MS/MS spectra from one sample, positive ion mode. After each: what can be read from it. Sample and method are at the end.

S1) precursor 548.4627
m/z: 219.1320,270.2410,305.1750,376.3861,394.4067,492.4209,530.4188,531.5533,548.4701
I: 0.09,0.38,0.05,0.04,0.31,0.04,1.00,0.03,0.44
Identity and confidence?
Tentative composition C34H62NO4+. A better scan would help confirm this. Eluted at 31.2 min.

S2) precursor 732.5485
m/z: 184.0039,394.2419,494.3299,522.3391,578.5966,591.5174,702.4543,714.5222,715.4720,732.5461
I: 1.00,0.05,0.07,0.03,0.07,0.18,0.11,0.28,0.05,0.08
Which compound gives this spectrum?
Tentative composition C40H79NO8P+. A better scan would help confirm this. Eluted at 30.2 min.

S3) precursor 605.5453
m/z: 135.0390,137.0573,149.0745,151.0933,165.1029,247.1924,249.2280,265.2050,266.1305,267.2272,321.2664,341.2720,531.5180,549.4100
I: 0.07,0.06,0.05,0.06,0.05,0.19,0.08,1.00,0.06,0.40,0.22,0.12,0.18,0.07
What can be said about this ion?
Tentative composition C39H73O4+. A better scan would help confirm this. Eluted at 31.1 min.

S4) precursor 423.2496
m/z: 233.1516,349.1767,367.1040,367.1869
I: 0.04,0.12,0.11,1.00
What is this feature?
Neutral losses: C4H8 to 367.1869. Formula candidates: C27H35O4+ (83% of fragment height). Assuming C27H35O4+: assigned ions: 367.1869 C23H27O4+, 349.1767 C23H25O3+. Eluted at 31.4 min.

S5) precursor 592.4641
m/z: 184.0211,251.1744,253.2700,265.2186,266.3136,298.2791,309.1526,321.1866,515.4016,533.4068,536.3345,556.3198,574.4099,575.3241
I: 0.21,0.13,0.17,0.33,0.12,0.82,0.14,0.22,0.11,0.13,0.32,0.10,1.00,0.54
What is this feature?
Ion formula C32H67NO6P+; adduct and structure open. A better scan would help confirm this. Eluted at 30.6 min.

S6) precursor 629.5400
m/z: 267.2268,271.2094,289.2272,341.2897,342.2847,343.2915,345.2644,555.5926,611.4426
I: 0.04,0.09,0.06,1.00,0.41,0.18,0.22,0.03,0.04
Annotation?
Formula candidates: C36H73N2O6+ (62% of fragment height). Eluted at 30.3 min.

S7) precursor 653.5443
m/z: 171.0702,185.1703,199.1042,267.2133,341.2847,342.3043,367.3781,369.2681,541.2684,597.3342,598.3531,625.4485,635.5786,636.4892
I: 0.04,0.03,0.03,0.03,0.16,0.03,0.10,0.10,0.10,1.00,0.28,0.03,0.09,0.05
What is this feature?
Ion formula C43H73O4+; adduct and structure open. A better scan would help confirm this. Much of the strong signal is not assigned to this ion. Eluted at 30.5 min.

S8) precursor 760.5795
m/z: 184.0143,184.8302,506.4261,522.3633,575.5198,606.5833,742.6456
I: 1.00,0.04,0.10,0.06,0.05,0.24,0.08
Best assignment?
Tentative composition C42H83NO8P+. A better scan would help confirm this. Eluted at 31.4 min.
Fragment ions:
  184.0143: C7H7NO3P+

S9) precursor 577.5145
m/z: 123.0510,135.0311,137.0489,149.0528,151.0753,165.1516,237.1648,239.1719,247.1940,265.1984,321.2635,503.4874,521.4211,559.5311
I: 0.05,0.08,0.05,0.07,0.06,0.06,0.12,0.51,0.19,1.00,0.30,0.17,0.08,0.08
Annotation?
Tentative composition C37H69O4+. A better scan would help confirm this. Eluted at 31.0 min.

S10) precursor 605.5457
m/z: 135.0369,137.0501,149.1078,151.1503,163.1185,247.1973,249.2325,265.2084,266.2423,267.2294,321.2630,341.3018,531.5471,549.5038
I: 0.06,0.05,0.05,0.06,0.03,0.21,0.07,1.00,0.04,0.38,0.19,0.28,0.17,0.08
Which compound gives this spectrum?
Tentative composition C39H73O4+. Eluted at 30.1 min.

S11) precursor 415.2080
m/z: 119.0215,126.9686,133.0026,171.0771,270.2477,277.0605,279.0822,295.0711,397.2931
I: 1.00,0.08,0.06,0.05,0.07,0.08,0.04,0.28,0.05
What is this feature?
Tentative composition C24H31O6+. A better scan would help confirm this. Much of the strong signal is not assigned to this ion. Eluted at 31.1 min.

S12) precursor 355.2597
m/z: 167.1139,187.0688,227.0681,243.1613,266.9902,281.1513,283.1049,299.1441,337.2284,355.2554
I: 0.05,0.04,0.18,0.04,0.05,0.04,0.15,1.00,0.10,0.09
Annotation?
Tentative composition C24H35O2+. A better scan would help confirm this. Much of the strong signal is not assigned to this ion. Eluted at 31.7 min.

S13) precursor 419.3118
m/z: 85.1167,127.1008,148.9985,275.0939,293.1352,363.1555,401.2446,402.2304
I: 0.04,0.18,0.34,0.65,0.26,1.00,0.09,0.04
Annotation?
Ion formula C26H43O4+; adduct and structure open. A better scan would help confirm this. Much of the strong signal is not assigned to this ion. Eluted at 30.3 min.

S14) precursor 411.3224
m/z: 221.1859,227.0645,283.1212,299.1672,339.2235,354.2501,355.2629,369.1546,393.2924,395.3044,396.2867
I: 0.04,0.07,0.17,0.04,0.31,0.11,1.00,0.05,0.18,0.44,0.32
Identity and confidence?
Tentative composition C28H43O2+. A better scan would help confirm this. Much of the strong signal is not assigned to this ion. Eluted at 31.8 min.

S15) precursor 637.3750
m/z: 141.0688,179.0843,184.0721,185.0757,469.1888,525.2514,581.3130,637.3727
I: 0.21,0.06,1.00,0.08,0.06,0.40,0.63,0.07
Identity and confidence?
Neutral losses: C4H8 to 581.3130. Fragments with one fitting formula: 141.0688 C11H9+. Formula candidates: C32H53N4O9+ (97% of fragment height). Eluted at 30.7 min.

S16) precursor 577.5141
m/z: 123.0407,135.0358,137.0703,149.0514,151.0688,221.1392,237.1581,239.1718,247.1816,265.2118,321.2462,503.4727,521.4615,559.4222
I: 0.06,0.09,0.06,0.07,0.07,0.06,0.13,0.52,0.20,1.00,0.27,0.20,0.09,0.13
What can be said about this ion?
Ion formula C37H69O4+; adduct and structure open. A better scan would help confirm this. Eluted at 30.0 min.

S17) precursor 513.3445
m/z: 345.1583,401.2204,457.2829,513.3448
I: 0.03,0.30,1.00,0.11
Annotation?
Tentative composition C32H50O3P+. Eluted at 31.7 min.
Structure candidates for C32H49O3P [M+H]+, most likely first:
  CC(C)COp1oc2c(C(C)(C)C)cc(C(C)(C)C)cc2c2cc(C(C)(C)C)cc(C(C)(C)C)c2o1 12%
  CCCCOp1oc2c(C(C)(C)C)cc(C(C)(C)C)cc2c2cc(C(C)(C)C)cc(C(C)(C)C)c2o1 (in silico) 8%
  CC(C)COp1oc2c(CC(C)C)cc(CC(C)C)cc2c2cc(CC(C)C)cc(CC(C)C)c2o1 4%
  other 76%
Fragment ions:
  401.2204: C24H34O3P+
  457.2829: C28H42O3P+ loss of C4H8
  513.3448: C32H50O3P+ (precursor)

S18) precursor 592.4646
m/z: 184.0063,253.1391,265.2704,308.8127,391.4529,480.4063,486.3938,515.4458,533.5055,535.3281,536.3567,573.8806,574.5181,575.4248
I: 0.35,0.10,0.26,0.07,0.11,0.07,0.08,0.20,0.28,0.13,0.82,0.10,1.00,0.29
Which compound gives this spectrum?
Ion formula C32H67NO6P+; adduct and structure open. A better scan would help confirm this. Eluted at 31.6 min.

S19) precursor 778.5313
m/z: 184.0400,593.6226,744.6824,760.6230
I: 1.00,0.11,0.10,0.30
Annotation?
Tentative composition C44H77NO8P+. Eluted at 31.2 min.

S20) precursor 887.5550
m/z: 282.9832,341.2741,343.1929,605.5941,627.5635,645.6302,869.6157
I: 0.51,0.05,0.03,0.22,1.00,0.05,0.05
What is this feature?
Tentative composition C47H84O13P+. A better scan would help confirm this. Eluted at 30.9 min.

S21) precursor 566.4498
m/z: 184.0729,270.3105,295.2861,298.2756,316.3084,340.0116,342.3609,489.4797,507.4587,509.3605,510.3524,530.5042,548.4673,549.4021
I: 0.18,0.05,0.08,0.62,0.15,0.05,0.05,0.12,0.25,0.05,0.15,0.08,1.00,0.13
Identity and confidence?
Tentative composition C30H65NO6P+. A better scan would help confirm this. Eluted at 31.3 min.

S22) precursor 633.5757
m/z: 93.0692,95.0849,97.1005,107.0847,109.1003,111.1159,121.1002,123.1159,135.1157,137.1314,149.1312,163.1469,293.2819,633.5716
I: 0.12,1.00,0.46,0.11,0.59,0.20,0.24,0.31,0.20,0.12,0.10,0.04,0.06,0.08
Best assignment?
Tentative composition C41H77O4+. Eluted at 31.5 min.
Fragment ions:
  93.0692: C7H9+
  95.0849: C7H11+
  97.1005: C7H13+
  107.0847: C8H11+
  109.1003: C8H13+
  111.1159: C8H15+
  121.1002: C9H13+
  123.1159: C9H15+
  135.1157: C10H15+
  137.1314: C10H17+
  149.1312: C11H17+
  293.2819: C20H37O+
  633.5716: C41H77O4+ (precursor)

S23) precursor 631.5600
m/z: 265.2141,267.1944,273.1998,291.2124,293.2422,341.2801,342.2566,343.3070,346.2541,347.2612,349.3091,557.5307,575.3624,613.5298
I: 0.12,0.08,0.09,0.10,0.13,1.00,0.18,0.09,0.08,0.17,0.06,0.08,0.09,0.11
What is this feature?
Tentative composition C41H75O4+. Eluted at 31.3 min.
Fragment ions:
  265.2141: C17H29O2+
  267.1944: C16H27O3+
  341.2801: C24H37O+

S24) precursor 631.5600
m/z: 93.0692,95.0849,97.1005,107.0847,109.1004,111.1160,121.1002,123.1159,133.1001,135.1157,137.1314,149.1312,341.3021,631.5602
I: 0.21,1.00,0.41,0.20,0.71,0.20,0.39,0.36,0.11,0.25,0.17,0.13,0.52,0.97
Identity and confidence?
Likely formula C41H76O5 ([M+H-H2O]+, ion C41H75O4+). Likely class: Glycerolipids. Eluted at 30.2 min.
Fragment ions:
  93.0692: C7H9+
  95.0849: C7H11+
  97.1005: C7H13+
  107.0847: C8H11+
  109.1004: C8H13+
  111.1160: C8H15+
  121.1002: C9H13+
  123.1159: C9H15+
  133.1001: C10H13+
  135.1157: C10H15+
  137.1314: C10H17+
  149.1312: C11H17+
  341.3021: C21H41O3+
  631.5602: C41H75O4+ (precursor)

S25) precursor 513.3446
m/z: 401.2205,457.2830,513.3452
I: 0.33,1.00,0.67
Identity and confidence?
Tentative composition C32H50O3P+. Eluted at 30.4 min.
Structure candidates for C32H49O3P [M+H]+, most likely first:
  CC(C)COp1oc2c(C(C)(C)C)cc(C(C)(C)C)cc2c2cc(C(C)(C)C)cc(C(C)(C)C)c2o1 12%
  CCCCOp1oc2c(C(C)(C)C)cc(C(C)(C)C)cc2c2cc(C(C)(C)C)cc(C(C)(C)C)c2o1 (in silico) 8%
  CC(C)COp1oc2c(CC(C)C)cc(CC(C)C)cc2c2cc(CC(C)C)cc(CC(C)C)c2o1 4%
  other 76%
Fragment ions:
  401.2205: C24H34O3P+
  457.2830: C28H42O3P+ loss of C4H8
  513.3452: C32H50O3P+ (precursor)

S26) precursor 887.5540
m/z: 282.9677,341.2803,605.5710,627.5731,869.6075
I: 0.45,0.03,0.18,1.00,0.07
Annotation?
Tentative composition C47H84O13P+. A better scan would help confirm this. Eluted at 31.9 min.

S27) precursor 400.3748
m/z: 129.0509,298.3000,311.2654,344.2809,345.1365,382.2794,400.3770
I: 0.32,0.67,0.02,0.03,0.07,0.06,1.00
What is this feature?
Tentative composition C24H50NO3+. A better scan would help confirm this. Eluted at 30.2 min.

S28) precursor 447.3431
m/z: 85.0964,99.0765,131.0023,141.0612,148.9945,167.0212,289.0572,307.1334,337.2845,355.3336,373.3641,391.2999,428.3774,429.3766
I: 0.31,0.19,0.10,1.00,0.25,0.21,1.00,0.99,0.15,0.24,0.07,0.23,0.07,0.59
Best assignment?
Tentative composition C28H47O4+. Much of the strong signal is not assigned to this ion. Eluted at 31.4 min.

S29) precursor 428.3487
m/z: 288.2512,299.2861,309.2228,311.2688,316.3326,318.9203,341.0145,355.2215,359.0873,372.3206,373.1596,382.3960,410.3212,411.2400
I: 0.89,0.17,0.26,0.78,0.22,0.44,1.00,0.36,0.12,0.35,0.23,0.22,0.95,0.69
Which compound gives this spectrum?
Tentative composition C28H46NO2+. A better scan would help confirm this. Much of the strong signal is not assigned to this ion. Eluted at 30.0 min.

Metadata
Species: Homo sapiens
MS platform: LTQ Orbitrap Velos
Preparation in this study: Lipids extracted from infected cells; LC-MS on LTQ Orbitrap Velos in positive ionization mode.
Dose: MOI 5
Material: cells
Method: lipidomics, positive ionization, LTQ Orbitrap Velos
Time: 72 h post-infection
Strain: 2B4
Treatment: icSARS-CoV delta ORF6 mutant infection
Project: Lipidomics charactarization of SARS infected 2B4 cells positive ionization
